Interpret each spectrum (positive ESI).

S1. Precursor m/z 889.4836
STRONG (over 25%) at m/z 383.229; 286.176 [C13H24N3O4+]; 229.155 [C11H21N2O3+]; 217.134 [C13H17N2O+]; 155.082 [C7H11N2O2+].
WEAK (up to 25%) at m/z 627.350; 360.193; 337.223; 263.139 [C14H19N2O3+]; 252.134 [C12H18N3O3+]; 245.129 [C14H17N2O2+]; 235.145 [C13H19N2O2+]; 183.149 [C10H19N2O+]; 136.076 [C8H10NO+]; 127.087 [C6H11N2O+]; 120.081 [C8H10N+].
Assignment: [M+H]+ of C46H64N8O10; a weak lead is CCC(C)C(NC(=O)C1CCCN1C(=O)CNC(=O)C1CCCN1C(=O)C(Cc1ccccc1)NC(=O)C1CCCN1C(=O)C(Cc1ccc(O)cc1)NC(=O)C(N)C(C)C)C(=O)O or something close to it. Likely class: Carboxylic acids and derivatives. (p = 0.51). Elutes at 3.1 min.
Chance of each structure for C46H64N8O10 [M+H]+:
CCC(C)C(NC(=O)C1CCCN1C(=O)CNC(=O)C1CCCN1C(=O)C(Cc1ccccc1)NC(=O)C1CCCN1C(=O)C(Cc1ccc(O)cc1)NC(=O)C(N)C(C)C)C(=O)O: 37%
CCC(C)C(NC(=O)C1CCCN1C(=O)CNC(=O)C1CCCN1C(=O)C(Cc1ccccc1)NC(=O)C1CCCN1C(=O)C(NC(=O)C(N)Cc1ccc(O)cc1)C(C)C)C(=O)O (in silico): 3%
something else: 60%

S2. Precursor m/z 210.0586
STRONG (over 25%) at m/z 210.058 [C10H12NO2S+ (precursor)].
WEAK (up to 25%) at m/z 120.044 [C7H6NO+ (C3H6OS lost)]; 91.021 [C3H7OS+ (C7H5NO lost)].
Assignment: [M+H]+ of C10H11NO2S; best candidate, uncertain: Aerugine, OCC1CSC(c2ccccc2O)=N1. Likely class: Phenols. (p = 0.61). Elutes at 3.0 min.
Chance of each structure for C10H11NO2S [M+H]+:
Aerugine, OCC1CSC(c2ccccc2O)=N1: 61%
something else: 39%

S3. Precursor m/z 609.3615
STRONG (over 25%) at m/z 379.198 [C18H27N4O5+]; 351.203; 266.114 [C12H16N3O4+]; 183.149 [C10H19N2O+].
WEAK (up to 25%) at m/z 478.266 [C23H36N5O6+ (C6H13NO2 lost)]; 450.271 [C22H36N5O5+ (C7H13NO3 lost)]; 231.170 [C11H23N2O3+]; 183.077 [C8H11N2O3+].
Assignment: Ion C29H49N6O8+, likely [M+H]+ of C29H48N6O8; structure open. (p = 0.86). Elutes at 3.0 min.

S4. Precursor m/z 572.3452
STRONG (over 25%) at m/z 473.276 [C25H37N4O5+ (C5H9NO lost)]; 376.223 [C20H30N3O4+ (C10H16N2O2 lost)]; 245.129 [C14H17N2O2+]; 217.134 [C13H17N2O+]; 197.129 [C10H17N2O2+]; 169.134 [C9H17N2O+]; 120.081 [C8H10N+].
WEAK (up to 25%) at m/z 572.345 [C30H46N5O6+ (precursor)]; 441.249 [C24H33N4O4+ (C6H13NO2 lost)]; 360.192 [C19H26N3O4+]; 342.180 [C19H24N3O3+]; 294.181 [C15H24N3O3+]; 279.170 [C15H23N2O3+]; 263.139 [C14H19N2O3+]; 195.113 [C10H15N2O2+]; 126.055 [C6H8NO2+]; 98.060 [C5H8NO+]; 86.097 [C5H12N+].
Assignment: [M+H]+ of C30H45N5O6; a weak lead is CC(C)CC(NC(=O)C(Cc1ccccc1)NC(=O)C1CCCN1C(=O)C1CCCN1C(=O)C(N)C(C)C)C(=O)O or something close to it. Likely class: Polypeptides. (p = 0.57). Elutes at 3.0 min.
Chance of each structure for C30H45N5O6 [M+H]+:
CC(C)CC(NC(=O)C(Cc1ccccc1)NC(=O)C1CCCN1C(=O)C1CCCN1C(=O)C(N)C(C)C)C(=O)O: 57%
CCC(C)C(NC(=O)C(Cc1ccccc1)NC(=O)C1CCCN1C(=O)C1CCCN1C(=O)C(N)C(C)C)C(=O)O (in silico): 5%
something else: 38%

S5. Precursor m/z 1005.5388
STRONG (over 25%) at m/z 1005.539 [C48H74N10NaO12+ (precursor)]; 988.513 [C48H71N9NaO12+ (NH3 lost)]; 987.524 [C48H72N10NaO11+ (H2O lost)]; 618.357.
WEAK (up to 25%) at m/z 944.479 [C47H67N7NaO12+ (CH7N3 lost)]; 841.448; 796.436; 776.442; 574.335; 558.509; 519.290; 475.263; 420.221; 389.252; 376.196; 293.319 [C21H41+].
Assignment: Best ion formula, uncertain: C48H74N10NaO12+. (p = 0.63). Elutes at 3.0 min.

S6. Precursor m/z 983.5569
STRONG (over 25%) at m/z 360.192; 296.197 [C15H26N3O3+]; 263.139 [C14H19N2O3+]; 197.129 [C10H17N2O2+]; 169.134 [C9H17N2O+].
WEAK (up to 25%) at m/z 624.372; 606.362; 525.304; 508.277; 507.293; 409.209; 408.225; 395.266; 381.213; 367.271; 310.139 [C14H20N3O5+]; 298.176 [C14H24N3O4+]; 292.129 [C14H18N3O4+]; 230.114 [C9H16N3O4+]; 212.103 [C9H14N3O3+]; 195.113 [C10H15N2O2+]; 185.092 [C8H13N2O3+]; 184.108 [C8H14N3O2+]; 140.071 [C7H10NO2+]; 126.055 [C6H8NO2+]; 98.060 [C5H8NO+].
Assignment: Ion C48H75N10O12+, likely [M+H]+ of C48H74N10O12; structure open. Likely class: Polypeptides. (p = 0.81). Elutes at 3.0 min.

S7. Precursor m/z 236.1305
STRONG (over 25%) at m/z 166.086 [C9H12NO2+ (C4H6O lost)]; 159.065; 120.081 [C8H10N+ (C5H8O3 lost)].
Assignment: Ion C13H18NO3+, likely [M+H]+ of C13H17NO3; structure open. Likely class: Carboxylic acids and derivatives. (p = 0.89). Elutes at 3.1 min.
Chance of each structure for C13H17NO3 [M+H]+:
2-(2-methylpropanoylamino)-3-phenylpropanoic acid, CC(C)C(=O)NC(Cc1ccccc1)C(=O)O: 11%
Phe-C4:0, CCCC(=O)NC(Cc1ccccc1)C(=O)O: 6%
something else: 83%

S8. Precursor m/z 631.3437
STRONG (over 25%) at m/z 631.344 [C29H48N6NaO8+ (precursor)]; 518.259 [C23H37N5NaO7+ (C6H11NO lost)].
WEAK (up to 25%) at m/z 472.255; 419.191; 373.185; 358.212 [C20H28N3O3+]; 345.105; 306.107 [C12H17N3NaO5+]; 251.132; 206.175 [C10H24NO3+]; 183.150 [C10H19N2O+]; 153.189; 127.087 [C6H11N2O+].
Assignment: Ion C29H48N6NaO8+, likely [M+Na]+ of C29H48N6O8; structure open. (p = 0.81). Elutes at 3.0 min.

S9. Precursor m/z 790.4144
STRONG (over 25%) at m/z 790.413 [C41H56N7O9+ (precursor)]; 383.230; 286.176 [C13H24N3O4+]; 233.129 [C13H17N2O2+]; 229.155 [C11H21N2O3+]; 155.082 [C7H11N2O2+]; 136.076 [C8H10NO+]; 120.081 [C8H10N+].
WEAK (up to 25%) at m/z 530.297 [C27H40N5O6+]; 408.193; 390.182 [C23H24N3O3+]; 337.225; 261.124 [C14H17N2O3+]; 245.128 [C14H17N2O2+]; 217.134 [C13H17N2O+]; 183.149 [C10H19N2O+]; 127.087 [C6H11N2O+].
Assignment: Likely CCC(C)C(NC(=O)C1CCCN1C(=O)CNC(=O)C1CCCN1C(=O)C(Cc1ccccc1)NC(=O)C1CCCN1C(=O)C(N)Cc1ccc(O)cc1)C(=O)O or a close isomer (C41H55N7O9, [M+H]+). (p = 0.71). Elutes at 3.0 min.
Chance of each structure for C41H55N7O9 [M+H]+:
CCC(C)C(NC(=O)C1CCCN1C(=O)CNC(=O)C1CCCN1C(=O)C(Cc1ccccc1)NC(=O)C1CCCN1C(=O)C(N)Cc1ccc(O)cc1)C(=O)O: 71%
something else: 29%

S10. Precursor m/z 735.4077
STRONG (over 25%) at m/z 360.191 [C19H26N3O4+]; 245.129 [C14H17N2O2+]; 217.134 [C13H17N2O+]; 185.165 [C10H21N2O+]; 136.076 [C8H10NO+]; 120.081 [C8H10N+]; 116.071 [C5H10NO2+].
WEAK (up to 25%) at m/z 523.254 [C28H35N4O6+]; 358.213 [C20H28N3O3+]; 326.170; 263.140 [C14H19N2O3+]; 261.124 [C14H17N2O3+]; 245.106; 233.129 [C13H17N2O2+]; 227.102 [C10H15N2O4+]; 213.160 [C11H21N2O2+]; 169.134 [C9H17N2O+]; 86.097 [C5H12N+].
Assignment: [M+H]+ of C39H54N6O8; a weak lead is CC(C)CC(N)C(=O)NC(C(=O)NC(Cc1ccc(O)cc1)C(=O)N1CCCC1C(=O)NC(Cc1ccccc1)C(=O)N1CCCC1C(=O)O)C(C)C or something close to it. Likely class: Polypeptides. (p = 0.51). Elutes at 3.1 min.
Chance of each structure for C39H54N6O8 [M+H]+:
CC(C)CC(N)C(=O)NC(C(=O)NC(Cc1ccc(O)cc1)C(=O)N1CCCC1C(=O)NC(Cc1ccccc1)C(=O)N1CCCC1C(=O)O)C(C)C: 51%
something else: 49%

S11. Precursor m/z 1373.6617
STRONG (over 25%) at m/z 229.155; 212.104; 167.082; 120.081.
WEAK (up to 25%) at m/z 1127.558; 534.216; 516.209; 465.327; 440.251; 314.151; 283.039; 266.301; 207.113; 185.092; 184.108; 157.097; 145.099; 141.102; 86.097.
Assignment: Low-mass fragments fit 157.097 C7H13N2O2+, 120.081 C8H10N+, 86.097 C5H12N+. Possible markers: 120.081 (phenylalanine immonium). Elutes at 2.9 min.

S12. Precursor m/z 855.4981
STRONG (over 25%) at m/z 397.245; 360.192; 298.176 [C14H24N3O4+]; 263.139 [C14H19N2O3+]; 197.129 [C10H17N2O2+].
WEAK (up to 25%) at m/z 496.313; 478.303; 468.318; 379.234; 369.250; 296.197 [C15H26N3O3+]; 280.165 [C14H22N3O3+]; 199.108 [C9H15N2O3+]; 171.113 [C8H15N2O2+]; 169.134 [C9H17N2O+]; 126.055 [C6H8NO2+]; 98.060 [C5H8NO+].
Assignment: [M+H]+ of C43H66N8O10; a weak lead is CC(C)C(NC(=O)C(NC(=O)C1CCCN1C(=O)C(N)C(C)O)C(C)C)C(=O)NC(C(=O)N1CCCC1C(=O)N1CCCC1C(=O)NC(Cc1ccccc1)C(=O)O)C(C)C or something close to it. Likely class: Polypeptides. (p = 0.64). Elutes at 3.0 min.
Chance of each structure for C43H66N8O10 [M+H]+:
CC(C)C(NC(=O)C(NC(=O)C1CCCN1C(=O)C(N)C(C)O)C(C)C)C(=O)NC(C(=O)N1CCCC1C(=O)N1CCCC1C(=O)NC(Cc1ccccc1)C(=O)O)C(C)C: 64%
something else: 36%

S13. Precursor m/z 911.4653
STRONG (over 25%) at m/z 911.465 [C46H64N8NaO10+ (precursor)]; 798.379 [C40H53N7NaO9+ (C6H11NO lost)].
WEAK (up to 25%) at m/z 805.478; 509.429; 501.244; 403.360; 292.127; 213.062; 195.070; 137.033.
Assignment: [M+Na]+ of C46H64N8O10; a weak lead is CCC(C)C(NC(=O)C1CCCN1C(=O)CNC(=O)C1CCCN1C(=O)C(Cc1ccccc1)NC(=O)C1CCCN1C(=O)C(Cc1ccc(O)cc1)NC(=O)C(N)C(C)C)C(=O)O or something close to it. Likely class: Carboxylic acids and derivatives. This scan alone may not settle the call. (p = 0.52). Elutes at 3.1 min.
Chance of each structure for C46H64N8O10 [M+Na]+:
CCC(C)C(NC(=O)C1CCCN1C(=O)CNC(=O)C1CCCN1C(=O)C(Cc1ccccc1)NC(=O)C1CCCN1C(=O)C(Cc1ccc(O)cc1)NC(=O)C(N)C(C)C)C(=O)O: 52%
something else: 48%

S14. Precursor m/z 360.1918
STRONG (over 25%) at m/z 360.192 [C19H26N3O4+ (precursor)]; 263.139 [C14H19N2O3+ (C5H7NO lost)].
WEAK (up to 25%) at m/z 263.166; 195.112 [C10H15N2O2+ (C9H11NO2 lost)]; 126.055 [C6H8NO2+]; 98.060 [C5H8NO+].
Assignment: [M+H]+ of C19H25N3O4; a weak lead is Pro-Pro-Phe, O=C(O)C(Cc1ccccc1)NC(=O)C1CCCN1C(=O)C1CCCN1 or something close to it. Likely class: Polypeptides. (p = 0.52). Elutes at 3.0 min.
Chance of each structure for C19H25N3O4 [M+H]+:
Pro-Pro-Phe, O=C(O)C(Cc1ccccc1)NC(=O)C1CCCN1C(=O)C1CCCN1: 33%
Pro-Phe-Pro, O=C(NC(Cc1ccccc1)C(=O)N1CCCC1C(=O)O)C1CCCN1: 9%
something else: 58%

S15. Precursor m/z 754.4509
STRONG (over 25%) at m/z 360.192; 296.197 [C15H26N3O3+]; 263.139 [C14H19N2O3+]; 197.129 [C10H17N2O2+]; 169.134 [C9H17N2O+].
WEAK (up to 25%) at m/z 754.453 [C39H60N7O8+ (precursor)]; 395.266 [C20H35N4O4+]; 367.270; 195.113 [C10H15N2O2+]; 126.055 [C6H8NO2+].
Assignment: Ion C39H60N7O8+, likely [M+H]+ of C39H59N7O8; structure open. Likely class: Polypeptides. (p = 0.88). Elutes at 3.0 min.
Chance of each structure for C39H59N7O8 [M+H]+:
CC(C)C(N)C(=O)N1CCCC1C(=O)NC(C(=O)NC(C(=O)N1CCCC1C(=O)N1CCCC1C(=O)NC(Cc1ccccc1)C(=O)O)C(C)C)C(C)C (in silico): 12%
something else: 88%

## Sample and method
The study covers: Pseudomonas, Bacillus
Instrument: Q Exactive
Study design: Time course of interaction between Pseudomonas and Bacillus in LB medium, sampled at 24, 48, 72 and 96 hours. Cultures include Bacillus strain 3610, Pseudomonas strain 1606, a T6SS-related strain and a triple mutant, plus LB medium controls.
Run details: time: 48 hours
Project: Pseud Bac timecourse
Repository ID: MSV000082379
